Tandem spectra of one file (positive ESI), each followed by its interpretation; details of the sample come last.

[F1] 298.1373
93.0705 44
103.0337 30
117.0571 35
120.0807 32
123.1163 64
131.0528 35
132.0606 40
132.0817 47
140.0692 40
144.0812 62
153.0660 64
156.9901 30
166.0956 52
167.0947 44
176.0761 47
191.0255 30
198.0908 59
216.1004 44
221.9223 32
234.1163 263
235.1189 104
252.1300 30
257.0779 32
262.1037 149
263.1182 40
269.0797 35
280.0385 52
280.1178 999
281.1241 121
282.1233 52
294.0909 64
By mass alone: 144.0812 C10H10N+. Retention 70 s.

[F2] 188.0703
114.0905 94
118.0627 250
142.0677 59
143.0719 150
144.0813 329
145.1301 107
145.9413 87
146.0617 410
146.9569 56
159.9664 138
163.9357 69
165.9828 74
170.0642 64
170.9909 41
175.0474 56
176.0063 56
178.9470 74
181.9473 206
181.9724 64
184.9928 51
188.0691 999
The ion is C11H10NO2+. Retention 108 s.

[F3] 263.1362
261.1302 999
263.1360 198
Tentative composition C12H20N2NaO3+. This ion alone may not settle the call. Retention 121 s.

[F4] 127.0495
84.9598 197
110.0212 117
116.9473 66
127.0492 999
Tentative composition C5H7N2O2+. Retention 34 s.

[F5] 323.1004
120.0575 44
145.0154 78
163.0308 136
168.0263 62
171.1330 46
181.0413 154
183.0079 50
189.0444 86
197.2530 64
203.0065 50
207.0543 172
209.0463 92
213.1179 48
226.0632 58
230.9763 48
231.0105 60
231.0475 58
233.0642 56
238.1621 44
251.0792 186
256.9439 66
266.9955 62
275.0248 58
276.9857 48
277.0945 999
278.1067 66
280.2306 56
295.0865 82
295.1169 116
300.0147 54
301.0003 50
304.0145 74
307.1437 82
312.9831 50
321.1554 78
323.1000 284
Tentative composition C18H15N2O4+. A better scan would help confirm this. Retention 122 s.

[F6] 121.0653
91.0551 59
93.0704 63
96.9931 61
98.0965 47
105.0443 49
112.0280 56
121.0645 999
The ion is C8H9O+. A better scan would help confirm this. Retention 33 s.

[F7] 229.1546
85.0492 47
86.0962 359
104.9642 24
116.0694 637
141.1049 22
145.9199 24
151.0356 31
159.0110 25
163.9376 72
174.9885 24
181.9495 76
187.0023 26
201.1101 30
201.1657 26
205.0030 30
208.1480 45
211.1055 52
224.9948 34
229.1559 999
By mass alone: 116.0694 C5H10NO2+, 86.0962 C5H12N+. Formula candidates: C11H21N2O3+ (score 0.17, explains 32%). Retention 124 s.

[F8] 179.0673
119.0490 999 C8H7O+ (H5NaO2 lost)
120.0523 219
128.9474 114
157.9644 79
161.0568 99 C8H10NaO2+ (H2O lost)
Tentative composition C8H12NaO3+. This ion alone may not settle the call. Retention 111 s.

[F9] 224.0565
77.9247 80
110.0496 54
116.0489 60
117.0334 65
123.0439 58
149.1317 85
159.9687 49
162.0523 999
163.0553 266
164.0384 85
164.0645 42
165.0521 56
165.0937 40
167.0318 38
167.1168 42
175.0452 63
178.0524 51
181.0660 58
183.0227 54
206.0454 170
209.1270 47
The ion is C10H10NO5+. A better scan would help confirm this. Retention 37 s.

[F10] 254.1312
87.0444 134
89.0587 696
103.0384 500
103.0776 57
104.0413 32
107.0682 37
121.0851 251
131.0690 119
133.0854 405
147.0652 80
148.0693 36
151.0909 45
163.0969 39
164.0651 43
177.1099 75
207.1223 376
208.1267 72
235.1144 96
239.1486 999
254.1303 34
No confident match or formula. Retention 123 s.

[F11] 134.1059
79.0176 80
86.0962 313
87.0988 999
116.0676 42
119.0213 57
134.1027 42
By mass alone: 86.0962 C5H12N+. Retention 32 s.

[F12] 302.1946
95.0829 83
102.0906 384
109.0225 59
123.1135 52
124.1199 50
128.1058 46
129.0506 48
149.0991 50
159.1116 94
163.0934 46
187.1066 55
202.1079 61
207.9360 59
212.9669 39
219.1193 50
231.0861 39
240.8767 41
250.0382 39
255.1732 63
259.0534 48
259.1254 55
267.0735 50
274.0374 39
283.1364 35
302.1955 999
The ion is C15H28NO5+. A better scan would help confirm this. Retention 117 s.

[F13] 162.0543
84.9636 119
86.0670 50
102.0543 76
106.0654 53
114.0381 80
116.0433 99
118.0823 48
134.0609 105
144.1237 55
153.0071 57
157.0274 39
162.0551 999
Tentative composition C9H8NO2+. A better scan would help confirm this. Retention 39 s.

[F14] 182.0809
103.0410 47
103.0583 37
106.9456 46
107.0708 33
113.9625 55
119.0477 123
119.0727 78
123.0426 97
135.0693 33
136.0750 999 C8H10NO+ tyrosine immonium
137.0451 36
137.0758 37
138.0873 35
140.9582 47
141.9576 87
147.0431 100 C9H7O2+ (H2O + NH3 lost)
159.9708 127
165.0536 707 C9H9O3+ (NH3 lost)
165.9645 32
166.0557 31
177.9872 47
182.0805 500 C9H12NO3+ precursor
Tyrosine, NC(Cc1ccc(O)cc1)C(=O)O; C9H11NO3, [M+H]+. No standard was run. Likely class: Carboxylic acids and derivatives. A better scan would help confirm this. Retention 31 s.
Ranked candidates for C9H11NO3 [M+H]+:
- Tyrosine, NC(Cc1ccc(O)cc1)C(=O)O 0.91
- not listed 0.09

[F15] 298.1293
84.9616 75
109.1030 71
114.0478 45
115.0362 56
120.0787 53
131.0669 81
131.0834 75
134.0921 45
136.0387 64 C7H6NO2+ (C7H14O4 lost)
142.0476 39
144.0790 60
152.0541 47 C4H10NO5+ (C10H10O lost)
162.0937 39
166.0853 96 C9H12NO2+ (C5H8O4 lost)
168.0793 53
171.0966 39
206.0770 43
216.1004 39
221.9130 41
223.0983 39
225.9464 58
230.9340 58
231.0828 53
234.1141 302
235.1152 43
250.9359 47
262.1122 175
280.1181 999 C14H18NO5+ (H2O lost)
281.1228 184
282.1198 68
Tentative composition C14H20NO6+. Retention 63 s.

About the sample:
Organism or sample type: Homo sapiens
MS platform: maXis
Preparation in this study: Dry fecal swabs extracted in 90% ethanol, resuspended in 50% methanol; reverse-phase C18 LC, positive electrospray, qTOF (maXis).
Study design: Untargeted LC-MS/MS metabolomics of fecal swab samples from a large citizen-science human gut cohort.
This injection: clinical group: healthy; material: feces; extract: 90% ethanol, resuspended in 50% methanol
Study: AmericanGut3K dataset
Accession: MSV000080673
